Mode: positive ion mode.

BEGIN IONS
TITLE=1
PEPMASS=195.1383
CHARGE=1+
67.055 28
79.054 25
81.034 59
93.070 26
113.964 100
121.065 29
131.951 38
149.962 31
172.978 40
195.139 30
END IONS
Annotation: Likely formula C12H18O2 ([M+H]+, ion C12H19O2+). Retention 4.5 min.

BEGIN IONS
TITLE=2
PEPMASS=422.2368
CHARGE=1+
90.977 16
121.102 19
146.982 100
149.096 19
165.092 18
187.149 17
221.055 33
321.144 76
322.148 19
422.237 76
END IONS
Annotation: Likely formula C18H39O7P ([M+Na]+, ion C18H39NaO7P+). Class: Organic phosphoric acids and derivatives. What was isolated is the M+1 isotope of that ion. Retention 5.6 min.

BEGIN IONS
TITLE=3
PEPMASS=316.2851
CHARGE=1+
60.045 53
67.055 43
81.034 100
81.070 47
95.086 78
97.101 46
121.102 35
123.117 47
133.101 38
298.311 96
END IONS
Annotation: Likely formula C18H37NO3 ([M+H]+, ion C18H38NO3+). Retention 5.5 min.
Structure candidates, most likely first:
  12-Oxooctadecanoic acid, CCCCCCC(=O)CCCCCCCCCCC(=O)O as [M+NH4]+ (0.05)
  O=C(CCCCCCCCCCCCCCCO)NCCO as [M+H]+ (in silico) (0.05)
  CCCCCCC(O)CCCCCCCCC(=O)NCCO as [M+H]+ (in silico) (0.03)
  none of these (0.87)
Peak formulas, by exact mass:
  133.101: C10H13+
  123.117: C9H15+
  121.102: C9H13+
  97.101: C7H13+
  95.086: C7H11+
  81.070: C6H9+
  81.034: C5H5O+
  67.055: C5H7+
  60.045: C2H6NO+

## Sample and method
Species: Homo sapiens
Instrument: Q Exactive
Material form: aqueous
Extract: methanol-water (1:1)
Material: feces
Treatment: omnivore diet
Method: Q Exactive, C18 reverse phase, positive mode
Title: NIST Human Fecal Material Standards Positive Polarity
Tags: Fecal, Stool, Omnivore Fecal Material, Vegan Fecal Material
